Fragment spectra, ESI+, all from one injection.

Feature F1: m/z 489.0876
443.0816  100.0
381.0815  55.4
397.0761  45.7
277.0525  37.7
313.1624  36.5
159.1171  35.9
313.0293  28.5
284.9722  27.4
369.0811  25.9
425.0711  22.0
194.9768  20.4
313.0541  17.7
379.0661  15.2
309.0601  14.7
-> Losses from the precursor: CH2O2 to 443.0816, CH2O2 + H2O to 425.0711. Fragments with one fitting formula: 159.1171 C12H15+. Energy setting: 20.

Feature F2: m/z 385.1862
209.1538  100.0 C13H21O2+
191.1431  47.9 C13H19O+
209.1150  22.5
385.1848  13.7 C19H29O8+ precursor
133.1010  9.8 C10H13+
178.2261  9.8
325.0953  8.1
149.0961  7.2 C10H13O+
375.8773  5.9
298.1206  5.8
255.9013  5.5
381.8733  5.2
184.9008  4.9
315.0345  4.6
-> C19H29O8+; most likely C19H28O8 as [M+H]+. No structure assigned. Energy setting: 10.

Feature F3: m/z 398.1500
266.1074  100.0 C11H16N5OS+
398.1497  34.5 C16H24N5O5S+ precursor
182.0498  12.6 C6H8N5S+
248.0968  3.9
-> Likely 2-Methylthioribosyl-trans-zeatin, CSc1nc(NCC=C(C)CO)c2ncn(C3OC(CO)C(O)C3O)c2n1 (C16H23N5O5S, [M+H]+). Energy setting: 25.
Structure candidates for C16H23N5O5S [M+H]+, most likely first: 2-Methylthioribosyl-trans-zeatin, CSc1nc(NCC=C(C)CO)c2ncn(C3OC(CO)C(O)C3O)c2n1 0.71 | something else 0.29

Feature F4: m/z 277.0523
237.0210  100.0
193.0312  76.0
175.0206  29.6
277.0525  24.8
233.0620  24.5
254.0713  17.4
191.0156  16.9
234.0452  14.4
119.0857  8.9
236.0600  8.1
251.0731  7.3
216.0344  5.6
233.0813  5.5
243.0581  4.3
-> Probably not a sample metabolite as such: iron adduct ion, FeC13H17O3+. Energy setting: 20.

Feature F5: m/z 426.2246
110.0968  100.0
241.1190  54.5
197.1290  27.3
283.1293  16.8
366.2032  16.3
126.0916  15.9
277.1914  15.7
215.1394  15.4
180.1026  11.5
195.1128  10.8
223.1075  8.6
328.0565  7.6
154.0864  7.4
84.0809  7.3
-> Candidate ion formulas, none certain: C20H32N3O7+ 0.09. Losses from the precursor: C2H4O2 to 366.2032. Fragments with one fitting formula: 154.0864 C8H12NO2+, 126.0916 C7H12NO+, 110.0968 C7H12N+, 84.0809 C5H10N+. Energy setting: 30.

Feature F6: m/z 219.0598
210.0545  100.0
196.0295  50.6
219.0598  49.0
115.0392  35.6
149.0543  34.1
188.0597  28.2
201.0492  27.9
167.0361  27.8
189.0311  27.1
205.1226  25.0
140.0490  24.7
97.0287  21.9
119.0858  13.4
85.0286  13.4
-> Losses from the precursor: H2O to 201.0492. Fragments with one fitting formula: 119.0858 C9H11+, 115.0392 C5H7O3+, 85.0286 C4H5O2+. Energy setting: 10.

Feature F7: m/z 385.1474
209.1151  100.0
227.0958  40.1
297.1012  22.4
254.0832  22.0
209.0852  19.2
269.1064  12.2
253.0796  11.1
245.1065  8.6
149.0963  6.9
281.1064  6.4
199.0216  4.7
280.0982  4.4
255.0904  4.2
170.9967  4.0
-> C16H26NaO9+; most likely C16H26O9 as [M+Na]+. No structure assigned. Some main peaks are unassigned, so the spectrum may be mixed. Energy setting: 30.

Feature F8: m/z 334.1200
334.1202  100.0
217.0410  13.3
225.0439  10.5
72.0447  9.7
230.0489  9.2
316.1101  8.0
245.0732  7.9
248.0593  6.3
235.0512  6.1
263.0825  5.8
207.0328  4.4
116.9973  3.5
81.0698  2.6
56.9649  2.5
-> Losses from the precursor: H2O to 316.1101. Fragments with one fitting formula: 81.0698 C6H9+, 72.0447 C3H6NO+. Energy setting: 40.

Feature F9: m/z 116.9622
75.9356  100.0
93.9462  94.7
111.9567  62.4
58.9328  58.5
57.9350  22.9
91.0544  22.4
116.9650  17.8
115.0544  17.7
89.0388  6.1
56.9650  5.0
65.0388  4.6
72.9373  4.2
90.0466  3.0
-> Likely inorganic or metal-containing ion. Energy setting: 50.

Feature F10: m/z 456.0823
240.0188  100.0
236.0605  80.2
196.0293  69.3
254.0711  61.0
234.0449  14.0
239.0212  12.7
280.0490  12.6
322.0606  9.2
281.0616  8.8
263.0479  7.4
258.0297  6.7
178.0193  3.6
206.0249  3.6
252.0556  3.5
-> Probably not a sample metabolite as such: iron adduct ion, FeC17H24N2O9+. Energy setting: 30.

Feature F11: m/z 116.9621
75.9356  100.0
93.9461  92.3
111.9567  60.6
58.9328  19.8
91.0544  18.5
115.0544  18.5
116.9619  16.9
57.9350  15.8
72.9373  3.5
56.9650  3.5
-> Likely inorganic or metal-containing ion. Energy setting: 40.

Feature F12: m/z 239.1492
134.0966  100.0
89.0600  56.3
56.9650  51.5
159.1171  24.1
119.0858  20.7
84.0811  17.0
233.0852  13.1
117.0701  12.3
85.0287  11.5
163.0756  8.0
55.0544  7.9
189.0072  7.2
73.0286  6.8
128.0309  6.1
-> Fragments with one fitting formula: 134.0966 C9H12N+, 89.0600 C4H9O2+, 84.0811 C5H10N+. Commonly read as 89.0600 (polyethylene glycol unit), 84.0811 (lysine or pipecolate immonium), though other structures fit. Energy setting: 40.

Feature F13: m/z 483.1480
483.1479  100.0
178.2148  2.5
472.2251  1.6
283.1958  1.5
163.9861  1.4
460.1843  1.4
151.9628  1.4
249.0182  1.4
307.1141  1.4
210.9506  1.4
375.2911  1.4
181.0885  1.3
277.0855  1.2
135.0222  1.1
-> Composition C20H28NaO12+; not identified further. This scan alone may not settle the call. Energy setting: 10.

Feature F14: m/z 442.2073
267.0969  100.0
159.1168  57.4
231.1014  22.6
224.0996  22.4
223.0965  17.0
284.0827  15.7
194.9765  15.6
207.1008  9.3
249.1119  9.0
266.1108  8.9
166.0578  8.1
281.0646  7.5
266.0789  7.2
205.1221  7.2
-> Best ion formula, uncertain: C21H32NO9+. This scan alone may not settle the call. Energy setting: 30.

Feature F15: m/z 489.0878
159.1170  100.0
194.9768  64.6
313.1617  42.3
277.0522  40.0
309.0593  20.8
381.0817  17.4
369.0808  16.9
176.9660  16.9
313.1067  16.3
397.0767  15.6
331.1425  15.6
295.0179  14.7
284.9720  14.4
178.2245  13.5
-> Fragments with one fitting formula: 159.1170 C12H15+. Energy setting: 30.

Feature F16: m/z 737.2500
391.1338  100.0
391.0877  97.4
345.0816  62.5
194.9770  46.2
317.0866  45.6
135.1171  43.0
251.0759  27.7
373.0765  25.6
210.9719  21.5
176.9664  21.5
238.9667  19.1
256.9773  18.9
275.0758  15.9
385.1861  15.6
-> Candidate ion formulas, none certain: C31H45O20+ 0.89. If right, neutral C31H44O20, [M+H]+. Assuming C31H45O20+: main product ions: 391.1338 C27H19O3+, 391.0877 C15H19O12+, 385.1861 C19H29O8+, 373.0765 C15H17O11+, 345.0816 C14H17O10+, 317.0866 C13H17O9+, 275.0758 C11H15O8+, 256.9773 C5H5O12+, 251.0759 C9H15O8+, 238.9667 C5H3O11+, 210.9719 C4H3O10+, 194.9770 C4H3O9+, 176.9664 C4HO8+, 135.1171 C10H15+. Energy setting: 30.

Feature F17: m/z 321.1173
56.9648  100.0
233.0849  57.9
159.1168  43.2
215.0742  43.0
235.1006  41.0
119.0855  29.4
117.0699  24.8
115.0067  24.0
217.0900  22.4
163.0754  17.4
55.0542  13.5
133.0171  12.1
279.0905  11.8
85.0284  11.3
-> Fragments with one fitting formula: 159.1168 C12H15+, 119.0855 C9H11+, 117.0699 C9H9+, 85.0284 C4H5O2+, 55.0542 C4H7+. Energy setting: 50.

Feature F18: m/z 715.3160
369.1525  100.0 C16H26NaO8+
-> Best ion formula, uncertain: C32H52NaO16+. This scan alone may not settle the call. Energy setting: 10.

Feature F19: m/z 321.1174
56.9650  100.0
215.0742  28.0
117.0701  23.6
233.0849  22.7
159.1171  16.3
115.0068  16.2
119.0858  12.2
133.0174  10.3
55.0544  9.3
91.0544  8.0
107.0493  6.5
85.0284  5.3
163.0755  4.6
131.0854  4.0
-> Fragments with one fitting formula: 159.1171 C12H15+, 119.0858 C9H11+, 117.0701 C9H9+, 107.0493 C7H7O+, 91.0544 C7H7+, 85.0284 C4H5O2+, 55.0544 C4H7+. Energy setting: 60.

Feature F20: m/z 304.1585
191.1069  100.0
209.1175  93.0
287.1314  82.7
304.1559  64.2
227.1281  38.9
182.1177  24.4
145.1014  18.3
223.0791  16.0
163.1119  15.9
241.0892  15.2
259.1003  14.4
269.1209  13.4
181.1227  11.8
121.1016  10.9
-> Candidate ion formulas, none certain: C14H26NO4S+ 0.80. Assuming C14H26NO4S+: main product ions: 287.1314 C14H23O4S+, 269.1209 C14H21O3S+, 259.1003 C12H19O4S+, 241.0892 C12H17O3S+, 227.1281 C12H19O4+, 223.0791 C12H15O2S+, 209.1175 C12H17O3+, 191.1069 C12H15O2+, 182.1177 C10H16NO2+, 181.1227 C11H17O2+, 163.1119 C11H15O+, 145.1014 C11H13+, 121.1016 C9H13+. Losses from the precursor: NH3 to 287.1314, H2O + NH3 to 269.1209, C2H7N to 259.1003. Energy setting: 20.

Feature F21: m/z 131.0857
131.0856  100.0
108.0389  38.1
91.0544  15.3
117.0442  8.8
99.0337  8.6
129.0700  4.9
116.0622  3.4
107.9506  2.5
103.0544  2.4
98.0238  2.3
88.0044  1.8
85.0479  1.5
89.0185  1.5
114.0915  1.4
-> Composition C10H11+; not identified further. Possibly formed in the source. Energy setting: 15.

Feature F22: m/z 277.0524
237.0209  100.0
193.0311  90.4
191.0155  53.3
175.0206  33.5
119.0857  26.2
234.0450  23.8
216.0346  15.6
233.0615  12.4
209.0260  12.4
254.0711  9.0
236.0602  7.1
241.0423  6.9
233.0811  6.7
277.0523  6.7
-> Probably not a sample metabolite as such: iron adduct ion, FeC13H17O3+. Energy setting: 25.

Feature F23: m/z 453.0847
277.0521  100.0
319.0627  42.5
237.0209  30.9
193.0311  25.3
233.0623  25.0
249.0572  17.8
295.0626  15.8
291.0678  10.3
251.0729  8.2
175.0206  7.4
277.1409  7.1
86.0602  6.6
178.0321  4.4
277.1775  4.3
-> Candidate ion formulas, none certain: C14H22N4O9PS+ 0.08. Losses from the precursor: C6H8O6 to 277.0521. Fragments with one fitting formula: 86.0602 C4H8NO+. Energy setting: 30.

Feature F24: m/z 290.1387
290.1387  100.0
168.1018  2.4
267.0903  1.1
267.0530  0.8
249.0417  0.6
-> Best ion formula, uncertain: C16H20NO4+. Energy setting: 10.

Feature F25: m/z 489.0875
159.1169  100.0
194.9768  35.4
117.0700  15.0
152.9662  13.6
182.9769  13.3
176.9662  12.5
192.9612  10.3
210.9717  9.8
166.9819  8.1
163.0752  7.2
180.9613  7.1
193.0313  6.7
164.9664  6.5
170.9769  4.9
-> Fragments with one fitting formula: 159.1169 C12H15+, 117.0700 C9H9+. Energy setting: 50.

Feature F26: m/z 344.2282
89.0599  100.0 C4H9O2+
85.0286  33.3 C4H5O2+
158.0965  23.4 C11H12N+
133.0860  19.4 C6H13O3+
159.1170  14.9 C12H15+
56.9649  13.0
233.0847  6.4
168.0804  6.2
123.1166  6.1 C9H15+
178.0319  5.7
170.9961  5.2
147.1167  5.2 C11H15+
225.0432  5.1
117.0698  4.7 C9H9+
-> Best ion formula, uncertain: C14H34NO8+. Class: Organooxygen compounds. Energy setting: 40.

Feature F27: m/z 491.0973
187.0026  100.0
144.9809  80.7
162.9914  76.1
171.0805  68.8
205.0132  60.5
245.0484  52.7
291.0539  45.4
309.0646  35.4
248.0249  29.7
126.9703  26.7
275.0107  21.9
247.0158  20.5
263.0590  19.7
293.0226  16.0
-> Probably not a sample metabolite as such: calcium adduct ion, CaC17H26N3O9Cl+. Energy setting: 50.

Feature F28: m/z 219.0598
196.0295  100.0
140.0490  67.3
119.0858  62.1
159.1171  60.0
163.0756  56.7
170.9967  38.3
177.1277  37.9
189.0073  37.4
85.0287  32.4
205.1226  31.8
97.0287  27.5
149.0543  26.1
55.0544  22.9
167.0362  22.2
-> Fragments with one fitting formula: 119.0858 C9H11+, 85.0287 C4H5O2+. Energy setting: 20.

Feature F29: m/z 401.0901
401.0898  100.0 C20H18ClN2O5+ precursor
285.0790  10.4 C16H14ClN2O+
297.0780  4.6 C20H11NO2+•
243.0675  3.6 C17H9NO+•
383.0786  3.6
341.0907  3.4
355.0852  2.8 C19H16ClN2O3+ (CH2O2 lost)
325.0725  2.6
341.0683  2.6 C18H14ClN2O3+ (C2H4O2 lost)
313.0735  2.6 C17H14ClN2O2+ (C3H4O3 lost)
299.0581  2.4 C16H12ClN2O2+
277.2432  2.2
315.8292  2.2
53.0269  2.1
-> C20H18ClN2O5+; most likely C20H17ClN2O5 as [M+H]+. No structure assigned. Energy setting: 10.
Structure candidates for C20H17ClN2O5 [M+H]+, most likely first: Cc1ccc2c(-c3cccc(Cl)c3)c(CCC(=O)O)c(=O)n(CC(=O)O)c2n1 (in silico) 0.21 | something else 0.79

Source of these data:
Species named by the depositors: Homo sapiens
Study: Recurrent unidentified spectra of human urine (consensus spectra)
